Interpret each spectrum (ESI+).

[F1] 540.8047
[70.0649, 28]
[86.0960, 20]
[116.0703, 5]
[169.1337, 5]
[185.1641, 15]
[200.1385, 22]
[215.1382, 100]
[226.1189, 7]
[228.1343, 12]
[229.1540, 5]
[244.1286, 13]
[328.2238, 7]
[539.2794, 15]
Fragments with one fitting formula: 116.0703 C5H10NO2+, 86.0960 C5H12N+, 70.0649 C4H8N+. Observed at 5.6 min.

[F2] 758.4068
[70.0649, 26] C4H8N+
[169.0964, 5] C8H13N2O2+
[171.1120, 7] C8H15N2O2+
[199.1070, 23] C9H15N2O3+
[217.1328, 37] C13H17N2O+
[218.1359, 5]
[227.1018, 56]
[229.1174, 16]
[245.1272, 22] C14H17N2O2+
[247.1279, 11]
[268.1650, 11] C13H22N3O3+
[326.1700, 7]
[344.1808, 100]
[345.1838, 18]
[491.2491, 7]
[588.3016, 18]
[758.4071, 94] precursor
Ion C37H56N7O10+, likely [M+H]+ of C37H55N7O10; structure open. Class: Carboxylic acids and derivatives. Observed at 5.7 min.
Candidates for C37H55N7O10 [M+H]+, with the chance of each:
- CC(NC(=O)C(N)C(C)C)C(=O)N1CCCC1C(=O)NC(Cc1ccccc1)C(=O)N1CCCC1C(=O)NC(CCC(=O)O)C(=O)NC(C(=O)O)C(C)C (in silico): 22%
- none of these: 78%

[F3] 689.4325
[70.0649, 18] C4H8N+
[110.0708, 36] C5H8N3+
[116.0702, 8] C5H10NO2+
[166.0604, 10] C7H8N3O2+
[178.1334, 8] C10H16N3+
[183.1485, 38] C10H19N2O+
[211.1433, 31] C11H19N2O2+
[223.1547, 60]
[229.1540, 98] C11H21N2O3+
[249.0973, 22]
[251.1493, 74]
[279.1441, 4]
[326.2056, 5]
[362.1816, 7]
[364.2340, 16]
[439.2909, 6]
[687.3800, 20]
[689.4327, 100] precursor
[M+H]+ of C34H56N8O7; a weak lead is CC(C)CC(NC(=O)C1CCCN1C(=O)C(CC(C)C)NC(=O)C1CCCN1C(=O)C(CC(C)C)NC(=O)C(N)Cc1cnc[nH]1)C(=O)O or something close to it. Observed at 5.6 min.
Candidates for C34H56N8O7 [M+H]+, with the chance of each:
- CC(C)CC(NC(=O)C1CCCN1C(=O)C(CC(C)C)NC(=O)C1CCCN1C(=O)C(CC(C)C)NC(=O)C(N)Cc1cnc[nH]1)C(=O)O: 31%
- CC(C)CC(N)C(=O)NC(Cc1cnc[nH]1)C(=O)NC(CC(C)C)C(=O)N1CCCC1C(=O)NC(CC(C)C)C(=O)N1CCCC1C(=O)O: 4%
- none of these: 65%

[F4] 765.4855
[70.0648, 6] C4H8N+
[86.0962, 7] C5H12N+
[147.0756, 11] C5H11N2O3+
[169.1328, 13] C9H17N2O+
[185.1644, 11] C10H21N2O+
[197.1278, 6] C10H17N2O2+
[211.1432, 11] C11H19N2O2+
[213.1589, 24] C11H21N2O2+
[244.1282, 100]
[245.1311, 11]
[310.2113, 10] C16H28N3O3+
[326.2433, 5] C17H32N3O3+
[338.2067, 4]
[423.2947, 4]
[440.2492, 9]
[765.4852, 53] precursor
Ion C37H65N8O9+, likely [M+H]+ of C37H64N8O9; structure open. Observed at 5.7 min.

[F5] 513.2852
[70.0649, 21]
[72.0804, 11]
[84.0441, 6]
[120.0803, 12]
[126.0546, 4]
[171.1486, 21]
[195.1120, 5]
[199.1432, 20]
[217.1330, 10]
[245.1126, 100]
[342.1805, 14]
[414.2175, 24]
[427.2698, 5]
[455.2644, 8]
Fragments with one fitting formula: 72.0804 C4H10N+, 70.0649 C4H8N+. Observed at 5.7 min.

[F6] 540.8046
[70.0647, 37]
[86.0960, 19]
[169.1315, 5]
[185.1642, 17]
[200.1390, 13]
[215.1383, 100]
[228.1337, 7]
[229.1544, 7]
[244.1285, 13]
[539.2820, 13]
Fragments with one fitting formula: 86.0960 C5H12N+, 70.0647 C4H8N+. Observed at 5.7 min.

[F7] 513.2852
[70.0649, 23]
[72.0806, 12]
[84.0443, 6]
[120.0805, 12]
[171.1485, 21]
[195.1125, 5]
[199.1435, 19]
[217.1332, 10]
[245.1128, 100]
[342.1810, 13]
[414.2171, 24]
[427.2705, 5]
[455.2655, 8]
Fragments with one fitting formula: 72.0806 C4H10N+, 70.0649 C4H8N+. Observed at 5.7 min.

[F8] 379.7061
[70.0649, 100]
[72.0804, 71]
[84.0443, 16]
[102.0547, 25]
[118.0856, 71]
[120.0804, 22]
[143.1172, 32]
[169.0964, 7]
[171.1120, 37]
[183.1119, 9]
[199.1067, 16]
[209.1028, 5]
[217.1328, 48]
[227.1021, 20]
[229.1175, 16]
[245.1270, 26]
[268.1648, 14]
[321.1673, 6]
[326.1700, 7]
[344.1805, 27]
Fragments with one fitting formula: 118.0856 C5H12NO2+, 102.0547 C4H8NO2+, 72.0804 C4H10N+, 70.0649 C4H8N+. Observed at 5.7 min.

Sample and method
Organism: Burkholderia cenocepacia
MS platform: impact II
Preparation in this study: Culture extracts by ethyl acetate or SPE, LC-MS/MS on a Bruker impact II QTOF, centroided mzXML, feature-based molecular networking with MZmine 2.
Time: 48 h
Medium: LB
Extract: solid-phase extraction
Strain: J21315
Study: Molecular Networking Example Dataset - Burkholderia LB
